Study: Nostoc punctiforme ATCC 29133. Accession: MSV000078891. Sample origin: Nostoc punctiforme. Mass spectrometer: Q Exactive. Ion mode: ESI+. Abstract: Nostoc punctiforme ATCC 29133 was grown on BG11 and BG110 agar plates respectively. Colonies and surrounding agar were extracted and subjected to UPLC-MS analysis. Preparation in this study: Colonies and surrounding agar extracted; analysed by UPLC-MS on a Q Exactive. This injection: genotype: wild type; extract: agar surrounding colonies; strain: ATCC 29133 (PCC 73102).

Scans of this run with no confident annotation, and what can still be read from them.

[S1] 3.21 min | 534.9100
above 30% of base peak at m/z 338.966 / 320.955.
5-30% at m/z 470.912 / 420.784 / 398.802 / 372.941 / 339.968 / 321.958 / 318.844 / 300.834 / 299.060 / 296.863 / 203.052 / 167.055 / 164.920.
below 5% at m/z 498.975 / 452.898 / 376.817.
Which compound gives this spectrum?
Likely inorganic or metal-containing ion.

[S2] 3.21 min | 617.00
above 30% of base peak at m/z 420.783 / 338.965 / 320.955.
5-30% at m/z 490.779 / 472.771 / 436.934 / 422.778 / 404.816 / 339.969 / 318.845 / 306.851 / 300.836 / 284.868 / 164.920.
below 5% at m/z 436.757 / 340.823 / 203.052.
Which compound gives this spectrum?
Likely inorganic or metal-containing ion.

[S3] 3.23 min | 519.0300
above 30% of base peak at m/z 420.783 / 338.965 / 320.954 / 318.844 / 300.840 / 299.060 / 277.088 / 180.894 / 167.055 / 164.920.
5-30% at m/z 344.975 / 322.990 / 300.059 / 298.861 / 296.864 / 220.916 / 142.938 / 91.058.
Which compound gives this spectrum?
Likely inorganic or metal-containing ion.

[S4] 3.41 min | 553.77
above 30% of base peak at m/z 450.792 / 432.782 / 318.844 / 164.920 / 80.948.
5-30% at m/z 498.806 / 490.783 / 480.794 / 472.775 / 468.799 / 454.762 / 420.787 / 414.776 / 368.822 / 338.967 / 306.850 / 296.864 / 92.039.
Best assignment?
Likely inorganic or metal-containing ion.

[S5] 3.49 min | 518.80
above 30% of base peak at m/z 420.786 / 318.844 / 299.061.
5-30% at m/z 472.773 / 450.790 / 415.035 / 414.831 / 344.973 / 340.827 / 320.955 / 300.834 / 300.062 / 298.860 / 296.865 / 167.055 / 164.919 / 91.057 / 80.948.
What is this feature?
Likely inorganic or metal-containing ion.

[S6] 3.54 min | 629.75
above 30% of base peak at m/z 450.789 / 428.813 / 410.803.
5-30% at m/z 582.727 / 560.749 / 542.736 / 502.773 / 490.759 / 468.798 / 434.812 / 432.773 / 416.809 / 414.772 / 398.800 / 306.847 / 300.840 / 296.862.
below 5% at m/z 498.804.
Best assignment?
Likely inorganic or metal-containing ion.

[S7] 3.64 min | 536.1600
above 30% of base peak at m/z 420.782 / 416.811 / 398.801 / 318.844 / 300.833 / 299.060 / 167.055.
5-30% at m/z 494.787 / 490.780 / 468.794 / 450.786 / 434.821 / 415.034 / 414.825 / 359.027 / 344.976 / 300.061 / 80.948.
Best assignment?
Likely siloxane background ion. A better scan would help confirm this.

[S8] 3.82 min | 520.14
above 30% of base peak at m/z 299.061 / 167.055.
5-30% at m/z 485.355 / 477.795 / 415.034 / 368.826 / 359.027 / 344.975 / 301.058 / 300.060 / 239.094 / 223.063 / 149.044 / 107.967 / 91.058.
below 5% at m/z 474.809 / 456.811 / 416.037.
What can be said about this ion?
Likely siloxane background ion.

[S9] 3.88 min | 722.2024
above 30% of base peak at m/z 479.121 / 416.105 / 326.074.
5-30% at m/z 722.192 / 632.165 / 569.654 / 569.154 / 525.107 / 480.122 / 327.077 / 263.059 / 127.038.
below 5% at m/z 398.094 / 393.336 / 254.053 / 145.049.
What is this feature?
Unknown.

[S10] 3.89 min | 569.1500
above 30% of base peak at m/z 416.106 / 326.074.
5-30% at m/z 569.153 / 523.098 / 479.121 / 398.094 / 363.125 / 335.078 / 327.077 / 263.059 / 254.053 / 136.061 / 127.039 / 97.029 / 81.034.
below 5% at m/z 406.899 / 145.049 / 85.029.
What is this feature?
Fragments with one fitting formula: 97.029 C5H5O2+, 81.034 C5H5O+.

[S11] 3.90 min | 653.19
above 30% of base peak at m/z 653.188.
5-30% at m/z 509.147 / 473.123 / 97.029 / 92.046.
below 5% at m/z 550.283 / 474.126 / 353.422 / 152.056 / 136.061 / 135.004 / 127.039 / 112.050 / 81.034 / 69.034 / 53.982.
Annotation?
Fragments with one fitting formula: 112.050 C4H6N3O+, 97.029 C5H5O2+, 81.034 C5H5O+, 69.034 C4H5O+.

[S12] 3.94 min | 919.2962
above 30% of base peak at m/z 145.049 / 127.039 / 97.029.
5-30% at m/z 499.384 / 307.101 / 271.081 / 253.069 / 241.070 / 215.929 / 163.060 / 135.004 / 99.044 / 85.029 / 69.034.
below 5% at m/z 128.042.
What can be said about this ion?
Fragments with one fitting formula: 99.044 C5H7O2+, 97.029 C5H5O2+, 85.029 C4H5O2+, 69.034 C4H5O+.

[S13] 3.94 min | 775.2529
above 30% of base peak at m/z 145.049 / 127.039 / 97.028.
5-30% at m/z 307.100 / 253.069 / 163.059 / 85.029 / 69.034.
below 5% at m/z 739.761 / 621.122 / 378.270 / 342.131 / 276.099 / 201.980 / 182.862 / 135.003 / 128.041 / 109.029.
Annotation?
Fragments with one fitting formula: 97.028 C5H5O2+, 85.029 C4H5O2+, 69.034 C4H5O+.

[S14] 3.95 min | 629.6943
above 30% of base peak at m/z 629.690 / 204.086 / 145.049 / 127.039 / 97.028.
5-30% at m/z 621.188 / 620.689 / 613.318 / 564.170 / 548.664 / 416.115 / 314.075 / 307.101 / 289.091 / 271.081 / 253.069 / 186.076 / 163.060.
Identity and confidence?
Fragments with one fitting formula: 97.028 C5H5O2+.

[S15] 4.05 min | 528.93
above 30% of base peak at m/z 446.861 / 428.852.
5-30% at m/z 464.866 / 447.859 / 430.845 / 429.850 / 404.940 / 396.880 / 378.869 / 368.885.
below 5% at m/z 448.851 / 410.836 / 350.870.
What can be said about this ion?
Likely inorganic or metal-containing ion.

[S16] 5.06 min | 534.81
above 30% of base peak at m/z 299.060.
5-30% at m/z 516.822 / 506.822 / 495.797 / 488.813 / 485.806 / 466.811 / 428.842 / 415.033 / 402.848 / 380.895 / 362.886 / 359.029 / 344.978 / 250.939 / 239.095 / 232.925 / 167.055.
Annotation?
Likely inorganic or metal-containing ion.

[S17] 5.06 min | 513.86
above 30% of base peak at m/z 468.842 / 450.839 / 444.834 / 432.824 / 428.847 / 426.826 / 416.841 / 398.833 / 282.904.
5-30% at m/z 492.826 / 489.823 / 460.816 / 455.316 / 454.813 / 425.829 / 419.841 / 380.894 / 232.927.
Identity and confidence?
Likely inorganic or metal-containing ion.

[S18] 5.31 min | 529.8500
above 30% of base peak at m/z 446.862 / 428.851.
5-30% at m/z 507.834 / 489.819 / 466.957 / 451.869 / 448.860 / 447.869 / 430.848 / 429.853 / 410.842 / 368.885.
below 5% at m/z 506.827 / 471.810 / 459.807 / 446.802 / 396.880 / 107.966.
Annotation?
Likely inorganic or metal-containing ion.

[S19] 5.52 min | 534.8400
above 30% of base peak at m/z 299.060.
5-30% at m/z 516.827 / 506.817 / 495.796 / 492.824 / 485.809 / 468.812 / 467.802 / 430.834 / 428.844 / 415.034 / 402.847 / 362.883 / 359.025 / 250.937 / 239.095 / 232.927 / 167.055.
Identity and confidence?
Likely inorganic or metal-containing ion.

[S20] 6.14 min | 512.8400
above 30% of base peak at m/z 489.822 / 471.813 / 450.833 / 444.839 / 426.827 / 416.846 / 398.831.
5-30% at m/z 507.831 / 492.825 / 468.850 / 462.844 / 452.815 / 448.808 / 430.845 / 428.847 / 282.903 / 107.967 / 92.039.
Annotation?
Likely inorganic or metal-containing ion.

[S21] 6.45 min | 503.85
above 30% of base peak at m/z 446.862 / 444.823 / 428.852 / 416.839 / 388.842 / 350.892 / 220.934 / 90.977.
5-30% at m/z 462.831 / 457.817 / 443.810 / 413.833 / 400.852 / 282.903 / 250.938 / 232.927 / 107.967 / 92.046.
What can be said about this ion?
Likely inorganic or metal-containing ion.

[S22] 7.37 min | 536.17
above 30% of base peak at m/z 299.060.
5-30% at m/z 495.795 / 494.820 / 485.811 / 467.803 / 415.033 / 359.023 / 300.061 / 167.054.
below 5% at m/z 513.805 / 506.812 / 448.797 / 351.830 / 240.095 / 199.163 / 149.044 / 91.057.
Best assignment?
Likely siloxane background ion.

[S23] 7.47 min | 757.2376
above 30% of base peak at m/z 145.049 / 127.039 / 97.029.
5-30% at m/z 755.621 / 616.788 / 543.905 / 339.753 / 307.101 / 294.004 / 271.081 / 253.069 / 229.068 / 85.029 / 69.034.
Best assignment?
Fragments with one fitting formula: 97.029 C5H5O2+, 85.029 C4H5O2+, 69.034 C4H5O+.

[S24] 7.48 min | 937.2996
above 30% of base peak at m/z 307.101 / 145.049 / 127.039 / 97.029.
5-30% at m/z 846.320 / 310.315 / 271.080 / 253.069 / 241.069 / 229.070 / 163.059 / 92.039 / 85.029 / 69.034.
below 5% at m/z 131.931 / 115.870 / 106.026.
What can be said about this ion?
Fragments with one fitting formula: 97.029 C5H5O2+, 85.029 C4H5O2+, 69.034 C4H5O+.

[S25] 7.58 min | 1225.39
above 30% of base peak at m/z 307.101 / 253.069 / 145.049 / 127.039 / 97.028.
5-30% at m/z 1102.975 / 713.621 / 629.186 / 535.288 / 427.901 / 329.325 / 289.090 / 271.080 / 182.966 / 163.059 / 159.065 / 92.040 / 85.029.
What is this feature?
Fragments with one fitting formula: 97.028 C5H5O2+, 85.029 C4H5O2+.
